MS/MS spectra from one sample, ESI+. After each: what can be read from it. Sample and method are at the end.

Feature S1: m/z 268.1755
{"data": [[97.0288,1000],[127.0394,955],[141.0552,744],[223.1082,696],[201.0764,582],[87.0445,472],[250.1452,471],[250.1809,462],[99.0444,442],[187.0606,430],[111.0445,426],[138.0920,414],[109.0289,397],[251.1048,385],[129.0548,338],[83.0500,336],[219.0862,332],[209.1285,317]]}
Tentative composition C11H26NO6+. This spectrum alone may not be enough to confirm it. It comes off at 1.5 min.
Assigned peaks: m/z 141.0552 C7H9O3+ loss of C4H17NO3; m/z 129.0548 C6H9O3+ loss of C5H17NO3; m/z 127.0394 C6H7O3+ loss of C5H19NO3; m/z 111.0445 C6H7O2+ loss of C5H19NO4; m/z 109.0289 C6H5O2+ loss of C5H21NO4; m/z 99.0444 C5H7O2+ loss of C6H19NO4; m/z 97.0288 C5H5O2+ loss of C6H21NO4; m/z 87.0445 C4H7O2+ loss of C7H19NO4; m/z 83.0500 C5H7O+ loss of C6H19NO5

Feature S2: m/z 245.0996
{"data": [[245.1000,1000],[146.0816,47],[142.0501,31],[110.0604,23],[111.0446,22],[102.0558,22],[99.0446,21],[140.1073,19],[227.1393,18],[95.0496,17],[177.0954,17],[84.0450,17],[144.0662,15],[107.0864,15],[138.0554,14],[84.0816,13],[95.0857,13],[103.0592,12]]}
By mass alone: 140.1073 C8H14NO+, 138.0554 C7H8NO2+, 110.0604 C6H8NO+, 107.0864 C8H11+, 95.0857 C7H11+, 95.0496 C6H7O+, 84.0450 C4H6NO+. No confident formula. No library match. It comes off at 1.6 min.

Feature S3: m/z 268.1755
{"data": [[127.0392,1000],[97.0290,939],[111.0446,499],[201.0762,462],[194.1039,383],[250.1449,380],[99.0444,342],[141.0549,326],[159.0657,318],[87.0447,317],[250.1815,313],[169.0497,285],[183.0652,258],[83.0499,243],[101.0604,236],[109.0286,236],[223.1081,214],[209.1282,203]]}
Tentative composition C11H26NO6+. This spectrum alone may not be enough to confirm it. It comes off at 1.2 min.
Assigned peaks: m/z 194.1039 C7H16NO5+ loss of C4H10O; m/z 141.0549 C7H9O3+ loss of C4H17NO3; m/z 127.0392 C6H7O3+ loss of C5H19NO3; m/z 111.0446 C6H7O2+ loss of C5H19NO4; m/z 109.0286 C6H5O2+ loss of C5H21NO4; m/z 101.0604 C5H9O2+ loss of C6H17NO4; m/z 99.0444 C5H7O2+ loss of C6H19NO4; m/z 97.0290 C5H5O2+ loss of C6H21NO4; m/z 87.0447 C4H7O2+ loss of C7H19NO4; m/z 83.0499 C5H7O+ loss of C6H19NO5

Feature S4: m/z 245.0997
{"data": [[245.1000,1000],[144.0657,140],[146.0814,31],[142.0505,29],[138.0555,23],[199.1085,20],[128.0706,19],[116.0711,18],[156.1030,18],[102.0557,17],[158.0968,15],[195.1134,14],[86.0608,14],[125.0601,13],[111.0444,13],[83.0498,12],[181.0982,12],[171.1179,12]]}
Tentative composition C9H18NaO6+. This scan alone may not settle the call. It comes off at 1.4 min.

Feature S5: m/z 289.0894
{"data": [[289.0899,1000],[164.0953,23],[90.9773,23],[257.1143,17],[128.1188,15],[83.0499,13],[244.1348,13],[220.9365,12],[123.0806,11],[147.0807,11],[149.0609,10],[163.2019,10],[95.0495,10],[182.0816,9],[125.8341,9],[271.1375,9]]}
The ion is C10H18NaO8+. This ion alone may not settle the call. It comes off at 1.4 min.

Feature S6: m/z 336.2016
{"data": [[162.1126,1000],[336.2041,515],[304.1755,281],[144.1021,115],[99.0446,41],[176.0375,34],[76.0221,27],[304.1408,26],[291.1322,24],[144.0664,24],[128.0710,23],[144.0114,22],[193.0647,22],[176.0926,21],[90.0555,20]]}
Ion C15H30NO7+, likely [M+H]+ of C15H29NO7; structure open. It comes off at 1.6 min.
Assigned peaks: m/z 336.2041 C15H30NO7+ precursor; m/z 162.1126 C7H16NO3+ loss of C8H14O4; m/z 144.1021 C7H14NO2+ loss of C8H16O5; m/z 99.0446 C5H7O2+

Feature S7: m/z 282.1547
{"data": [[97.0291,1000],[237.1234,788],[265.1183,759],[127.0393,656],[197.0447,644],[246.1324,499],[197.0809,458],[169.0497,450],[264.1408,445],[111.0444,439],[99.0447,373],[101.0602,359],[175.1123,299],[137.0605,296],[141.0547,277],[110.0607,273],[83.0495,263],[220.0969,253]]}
Tentative composition C11H24NO7+. It comes off at 1.6 min.
Assigned peaks: m/z 197.0809 C10H13O4+ loss of CH11NO3; m/z 169.0497 C8H9O4+ loss of C3H15NO3; m/z 141.0547 C7H9O3+ loss of C4H15NO4; m/z 137.0605 C8H9O2+ loss of C3H15NO5; m/z 127.0393 C6H7O3+ loss of C5H17NO4; m/z 111.0444 C6H7O2+ loss of C5H17NO5; m/z 110.0607 C6H8NO+ loss of C5H16O6; m/z 101.0602 C5H9O2+ loss of C6H15NO5; m/z 99.0447 C5H7O2+ loss of C6H17NO5; m/z 97.0291 C5H5O2+ loss of C6H19NO5; m/z 83.0495 C5H7O+ loss of C6H17NO6

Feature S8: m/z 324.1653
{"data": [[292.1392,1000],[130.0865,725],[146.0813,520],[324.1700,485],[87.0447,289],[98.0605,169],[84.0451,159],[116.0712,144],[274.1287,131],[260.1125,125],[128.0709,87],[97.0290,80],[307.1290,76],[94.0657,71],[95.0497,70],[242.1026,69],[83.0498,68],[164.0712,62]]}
Ion C13H26NO8+, likely [M+H]+ of C13H25NO8; structure open. Likely class: Organooxygen compounds. It comes off at 1.2 min.
Assigned peaks: m/z 324.1700 C13H26NO8+ precursor; m/z 274.1287 C12H20NO6+ loss of CH6O2; m/z 242.1026 C11H16NO5+ loss of C2H10O3; m/z 164.0712 C9H10NO2+ loss of C4H16O6; m/z 146.0813 C6H12NO3+ loss of C7H14O5; m/z 130.0865 C6H12NO2+ loss of C7H14O6; m/z 128.0709 C6H10NO2+ loss of C7H16O6; m/z 116.0712 C5H10NO2+; m/z 98.0605 C5H8NO+; m/z 97.0290 C5H5O2+; m/z 95.0497 C6H7O+; m/z 94.0657 C6H8N+; m/z 87.0447 C4H7O2+; m/z 84.0451 C4H6NO+; m/z 83.0498 C5H7O+

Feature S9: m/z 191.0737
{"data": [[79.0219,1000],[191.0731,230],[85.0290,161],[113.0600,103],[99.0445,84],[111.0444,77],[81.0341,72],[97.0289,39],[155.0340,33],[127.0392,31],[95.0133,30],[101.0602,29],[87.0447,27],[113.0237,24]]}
Candidate ion formulas, none certain: C8H15O3S+ (89% of fragment height). Assuming C8H15O3S+: assigned ions: 113.0600 C6H9O2+, 111.0444 C6H7O2+, 99.0445 C5H7O2+, 85.0290 C4H5O2+, 81.0341 C5H5O+, 79.0219 C2H7OS+. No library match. It comes off at 1.0 min.

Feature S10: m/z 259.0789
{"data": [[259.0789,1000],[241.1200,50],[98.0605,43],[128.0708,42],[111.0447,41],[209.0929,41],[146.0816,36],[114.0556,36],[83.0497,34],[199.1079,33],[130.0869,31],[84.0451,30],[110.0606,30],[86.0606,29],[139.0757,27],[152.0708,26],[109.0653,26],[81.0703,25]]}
The ion is C9H16NaO7+. This ion alone may not settle the call. It comes off at 1.3 min.

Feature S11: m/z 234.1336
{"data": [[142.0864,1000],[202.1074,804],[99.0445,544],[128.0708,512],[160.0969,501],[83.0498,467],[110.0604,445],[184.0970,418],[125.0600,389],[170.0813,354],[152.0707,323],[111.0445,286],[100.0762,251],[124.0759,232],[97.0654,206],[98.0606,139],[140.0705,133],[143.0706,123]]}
[M+H]+ of C10H19NO5; a weak lead is N-(4-hydroxy-2,5-dimethoxy-6-methyloxan-3-yl)acetamide, COC1OC(C)C(OC)C(O)C1NC(C)=O or something close to it. Likely class: Organooxygen compounds. It comes off at 1.6 min.
Assigned peaks: m/z 202.1074 C9H16NO4+ loss of CH4O; m/z 184.0970 C9H14NO3+ loss of CH6O2; m/z 170.0813 C8H12NO3+ loss of C2H8O2; m/z 160.0969 C7H14NO3+ loss of C3H6O2; m/z 152.0707 C8H10NO2+ loss of C2H10O3; m/z 143.0706 C7H11O3+ loss of C3H9NO2; m/z 142.0864 C7H12NO2+ loss of C3H8O3; m/z 140.0705 C7H10NO2+ loss of C3H10O3; m/z 128.0708 C6H10NO2+ loss of C4H10O3; m/z 125.0600 C7H9O2+ loss of C3H11NO3; m/z 124.0759 C7H10NO+ loss of C3H10O4; m/z 111.0445 C6H7O2+ loss of C4H13NO3; m/z 110.0604 C6H8NO+ loss of C4H12O4; m/z 100.0762 C5H10NO+ loss of C5H10O4; m/z 99.0445 C5H7O2+ loss of C5H13NO3; m/z 98.0606 C5H8NO+ loss of C5H12O4; m/z 97.0654 C6H9O+ loss of C4H11NO4; m/z 83.0498 C5H7O+ loss of C5H13NO4

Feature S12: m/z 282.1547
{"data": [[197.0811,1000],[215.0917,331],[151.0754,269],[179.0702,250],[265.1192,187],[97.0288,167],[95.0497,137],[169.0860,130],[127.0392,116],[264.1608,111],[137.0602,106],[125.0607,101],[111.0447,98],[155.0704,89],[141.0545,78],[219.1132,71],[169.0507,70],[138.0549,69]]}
Tentative composition C11H24NO7+. It comes off at 1.3 min.
Assigned peaks: m/z 215.0917 C10H15O5+ loss of CH9NO2; m/z 197.0811 C10H13O4+ loss of CH11NO3; m/z 179.0702 C10H11O3+ loss of CH13NO4; m/z 169.0860 C9H13O3+ loss of C2H11NO4; m/z 169.0507 C8H9O4+ loss of C3H15NO3; m/z 155.0704 C8H11O3+ loss of C3H13NO4; m/z 151.0754 C9H11O2+ loss of C2H13NO5; m/z 141.0545 C7H9O3+ loss of C4H15NO4; m/z 137.0602 C8H9O2+ loss of C3H15NO5; m/z 127.0392 C6H7O3+ loss of C5H17NO4; m/z 125.0607 C7H9O2+ loss of C4H15NO5; m/z 111.0447 C6H7O2+ loss of C5H17NO5; m/z 97.0288 C5H5O2+ loss of C6H19NO5; m/z 95.0497 C6H7O+ loss of C5H17NO6

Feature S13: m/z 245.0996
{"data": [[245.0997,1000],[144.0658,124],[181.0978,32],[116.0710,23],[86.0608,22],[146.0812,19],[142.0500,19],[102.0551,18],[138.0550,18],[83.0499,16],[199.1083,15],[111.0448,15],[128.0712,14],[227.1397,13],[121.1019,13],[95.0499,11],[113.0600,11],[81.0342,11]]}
Tentative composition C9H18NaO6+. It comes off at 1.5 min.

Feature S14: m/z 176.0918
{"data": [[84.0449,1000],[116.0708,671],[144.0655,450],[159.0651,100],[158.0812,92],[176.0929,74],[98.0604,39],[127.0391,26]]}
[M+H]+ of C7H13NO4; best candidate, uncertain: dimethyl 2-aminopentanedioate, COC(=O)CCC(N)C(=O)OC. Likely class: Carboxylic acids and derivatives. It comes off at 1.0 min.
Assigned peaks: m/z 176.0929 C7H14NO4+ precursor; m/z 159.0651 C7H11O4+ loss of NH3; m/z 158.0812 C7H12NO3+ loss of H2O; m/z 144.0655 C6H10NO3+ loss of CH4O; m/z 116.0708 C5H10NO2+ loss of C2H4O2; m/z 84.0449 C4H6NO+ loss of C3H8O3
Possible structures for C7H13NO4 [M+H]+ (probability): dimethyl 2-aminopentanedioate, COC(=O)CCC(N)C(=O)OC 70%; not listed 30%

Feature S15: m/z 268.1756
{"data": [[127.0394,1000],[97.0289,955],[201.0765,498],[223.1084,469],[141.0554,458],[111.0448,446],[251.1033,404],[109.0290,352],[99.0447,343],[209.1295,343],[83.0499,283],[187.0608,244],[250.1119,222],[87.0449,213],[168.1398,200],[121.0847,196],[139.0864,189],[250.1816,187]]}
Tentative composition C11H26NO6+. This spectrum alone may not be enough to confirm it. It comes off at 1.3 min.
Assigned peaks: m/z 168.1398 C10H18NO+ loss of CH8O5; m/z 141.0554 C7H9O3+ loss of C4H17NO3; m/z 127.0394 C6H7O3+ loss of C5H19NO3; m/z 111.0448 C6H7O2+ loss of C5H19NO4; m/z 109.0290 C6H5O2+ loss of C5H21NO4; m/z 99.0447 C5H7O2+ loss of C6H19NO4; m/z 97.0289 C5H5O2+ loss of C6H21NO4; m/z 87.0449 C4H7O2+ loss of C7H19NO4; m/z 83.0499 C5H7O+ loss of C6H19NO5

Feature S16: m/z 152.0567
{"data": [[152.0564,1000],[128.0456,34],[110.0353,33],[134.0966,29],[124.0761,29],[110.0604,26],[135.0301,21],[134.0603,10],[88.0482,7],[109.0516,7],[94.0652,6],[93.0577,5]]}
The ion is C5H6N5O+. It comes off at 0.9 min.

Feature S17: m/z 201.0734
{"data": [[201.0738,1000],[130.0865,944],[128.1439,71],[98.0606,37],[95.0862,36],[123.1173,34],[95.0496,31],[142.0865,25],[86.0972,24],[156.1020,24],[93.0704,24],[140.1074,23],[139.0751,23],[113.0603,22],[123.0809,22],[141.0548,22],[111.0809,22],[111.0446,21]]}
The ion is C7H14NaO5+. This scan alone may not settle the call. It comes off at 1.3 min.

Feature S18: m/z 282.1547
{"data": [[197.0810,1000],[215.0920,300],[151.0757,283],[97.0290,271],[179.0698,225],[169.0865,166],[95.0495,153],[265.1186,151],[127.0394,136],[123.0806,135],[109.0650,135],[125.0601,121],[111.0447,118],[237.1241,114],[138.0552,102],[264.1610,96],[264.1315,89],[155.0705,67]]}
Tentative composition C11H24NO7+. It comes off at 1.4 min.
Assigned peaks: m/z 215.0920 C10H15O5+ loss of CH9NO2; m/z 197.0810 C10H13O4+ loss of CH11NO3; m/z 169.0865 C9H13O3+ loss of C2H11NO4; m/z 155.0705 C8H11O3+ loss of C3H13NO4; m/z 151.0757 C9H11O2+ loss of C2H13NO5; m/z 127.0394 C6H7O3+ loss of C5H17NO4; m/z 125.0601 C7H9O2+ loss of C4H15NO5; m/z 123.0806 C8H11O+ loss of C3H13NO6; m/z 111.0447 C6H7O2+ loss of C5H17NO5; m/z 109.0650 C7H9O+ loss of C4H15NO6; m/z 97.0290 C5H5O2+ loss of C6H19NO5; m/z 95.0495 C6H7O+ loss of C5H17NO6

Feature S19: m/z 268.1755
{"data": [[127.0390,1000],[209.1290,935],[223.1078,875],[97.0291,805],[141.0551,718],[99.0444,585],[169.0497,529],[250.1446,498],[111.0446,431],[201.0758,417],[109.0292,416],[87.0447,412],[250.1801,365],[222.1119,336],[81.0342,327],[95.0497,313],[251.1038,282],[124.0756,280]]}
Tentative composition C11H26NO6+. This spectrum alone may not be enough to confirm it. It comes off at 1.4 min.
Assigned peaks: m/z 141.0551 C7H9O3+ loss of C4H17NO3; m/z 127.0390 C6H7O3+ loss of C5H19NO3; m/z 111.0446 C6H7O2+ loss of C5H19NO4; m/z 109.0292 C6H5O2+ loss of C5H21NO4; m/z 99.0444 C5H7O2+ loss of C6H19NO4; m/z 97.0291 C5H5O2+ loss of C6H21NO4; m/z 95.0497 C6H7O+ loss of C5H19NO5; m/z 87.0447 C4H7O2+ loss of C7H19NO4; m/z 81.0342 C5H5O+ loss of C6H21NO5

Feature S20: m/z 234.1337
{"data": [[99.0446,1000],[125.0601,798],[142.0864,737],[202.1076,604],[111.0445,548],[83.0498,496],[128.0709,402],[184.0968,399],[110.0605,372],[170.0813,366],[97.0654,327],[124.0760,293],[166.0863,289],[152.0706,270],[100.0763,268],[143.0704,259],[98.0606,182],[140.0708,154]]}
[M+H]+ of C10H19NO5; a weak lead is N-(4-hydroxy-2,5-dimethoxy-6-methyloxan-3-yl)acetamide, COC1OC(C)C(OC)C(O)C1NC(C)=O or something close to it. Likely class: Organooxygen compounds. It comes off at 1.3 min.
Assigned peaks: m/z 202.1076 C9H16NO4+ loss of CH4O; m/z 184.0968 C9H14NO3+ loss of CH6O2; m/z 170.0813 C8H12NO3+ loss of C2H8O2; m/z 166.0863 C9H12NO2+ loss of CH8O3; m/z 152.0706 C8H10NO2+ loss of C2H10O3; m/z 143.0704 C7H11O3+ loss of C3H9NO2; m/z 142.0864 C7H12NO2+ loss of C3H8O3; m/z 140.0708 C7H10NO2+ loss of C3H10O3; m/z 128.0709 C6H10NO2+ loss of C4H10O3; m/z 125.0601 C7H9O2+ loss of C3H11NO3; m/z 124.0760 C7H10NO+ loss of C3H10O4; m/z 111.0445 C6H7O2+ loss of C4H13NO3; m/z 110.0605 C6H8NO+ loss of C4H12O4; m/z 100.0763 C5H10NO+ loss of C5H10O4; m/z 99.0446 C5H7O2+ loss of C5H13NO3; m/z 98.0606 C5H8NO+ loss of C5H12O4; m/z 97.0654 C6H9O+ loss of C4H11NO4; m/z 83.0498 C5H7O+ loss of C5H13NO4

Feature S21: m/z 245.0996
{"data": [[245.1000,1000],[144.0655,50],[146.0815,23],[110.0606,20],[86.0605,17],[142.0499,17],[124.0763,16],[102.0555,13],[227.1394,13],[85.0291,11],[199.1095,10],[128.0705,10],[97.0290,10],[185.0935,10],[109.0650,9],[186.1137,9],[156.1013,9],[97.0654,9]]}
Tentative composition C9H18NaO6+. This scan alone may not settle the call. It comes off at 1.2 min.

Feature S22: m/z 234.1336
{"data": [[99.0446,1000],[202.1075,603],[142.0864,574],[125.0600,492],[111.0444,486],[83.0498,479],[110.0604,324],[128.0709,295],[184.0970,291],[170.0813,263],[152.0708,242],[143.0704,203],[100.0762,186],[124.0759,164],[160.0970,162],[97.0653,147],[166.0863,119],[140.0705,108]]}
[M+H]+ of C10H19NO5; a weak lead is N-(4-hydroxy-2,5-dimethoxy-6-methyloxan-3-yl)acetamide, COC1OC(C)C(OC)C(O)C1NC(C)=O or something close to it. Likely class: Organooxygen compounds. It comes off at 1.4 min.
Assigned peaks: m/z 202.1075 C9H16NO4+ loss of CH4O; m/z 184.0970 C9H14NO3+ loss of CH6O2; m/z 170.0813 C8H12NO3+ loss of C2H8O2; m/z 166.0863 C9H12NO2+ loss of CH8O3; m/z 160.0970 C7H14NO3+ loss of C3H6O2; m/z 152.0708 C8H10NO2+ loss of C2H10O3; m/z 143.0704 C7H11O3+ loss of C3H9NO2; m/z 142.0864 C7H12NO2+ loss of C3H8O3; m/z 140.0705 C7H10NO2+ loss of C3H10O3; m/z 128.0709 C6H10NO2+ loss of C4H10O3; m/z 125.0600 C7H9O2+ loss of C3H11NO3; m/z 124.0759 C7H10NO+ loss of C3H10O4; m/z 111.0444 C6H7O2+ loss of C4H13NO3; m/z 110.0604 C6H8NO+ loss of C4H12O4; m/z 100.0762 C5H10NO+ loss of C5H10O4; m/z 99.0446 C5H7O2+ loss of C5H13NO3; m/z 97.0653 C6H9O+ loss of C4H11NO4; m/z 83.0498 C5H7O+ loss of C5H13NO4

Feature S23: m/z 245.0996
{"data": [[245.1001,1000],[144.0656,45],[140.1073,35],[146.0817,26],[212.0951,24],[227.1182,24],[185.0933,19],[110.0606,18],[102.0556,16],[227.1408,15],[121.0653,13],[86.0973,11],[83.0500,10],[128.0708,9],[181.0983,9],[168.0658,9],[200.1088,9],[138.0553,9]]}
By mass alone: 168.0658 C8H10NO3+, 140.1073 C8H14NO+, 138.0553 C7H8NO2+, 128.0708 C6H10NO2+, 121.0653 C8H9O+, 110.0606 C6H8NO+, 102.0556 C4H8NO2+, 83.0500 C5H7O+. No confident formula. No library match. It comes off at 1.1 min.

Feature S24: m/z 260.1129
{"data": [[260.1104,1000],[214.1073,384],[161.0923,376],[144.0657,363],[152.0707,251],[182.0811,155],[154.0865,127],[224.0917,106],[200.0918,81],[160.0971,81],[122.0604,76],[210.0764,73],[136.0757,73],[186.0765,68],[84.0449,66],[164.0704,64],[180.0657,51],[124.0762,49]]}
Losses from the precursor: 2 H2O to 224.0917, CH2O2 to 214.1073, C2H4O2 to 200.0918. By mass alone: 160.0971 C7H14NO3+, 154.0865 C8H12NO2+, 152.0707 C8H10NO2+, 144.0657 C6H10NO3+, 124.0762 C7H10NO+, 122.0604 C7H8NO+, 84.0449 C4H6NO+. No confident formula. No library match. It comes off at 1.2 min.

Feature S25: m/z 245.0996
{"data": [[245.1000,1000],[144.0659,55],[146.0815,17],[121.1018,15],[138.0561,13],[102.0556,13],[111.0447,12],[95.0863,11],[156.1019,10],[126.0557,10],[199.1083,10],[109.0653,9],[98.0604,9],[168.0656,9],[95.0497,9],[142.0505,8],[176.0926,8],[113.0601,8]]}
Tentative composition C9H18NaO6+. This scan alone may not settle the call. It comes off at 1.3 min.

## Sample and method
Source given for the study: environmental samples
MS platform: Q Exactive
Sample metadata: material: seawater dissolved organic matter; setting: California Current Ecosystem, open ocean; extract: solid-phase extraction, PPL cartridge
Title: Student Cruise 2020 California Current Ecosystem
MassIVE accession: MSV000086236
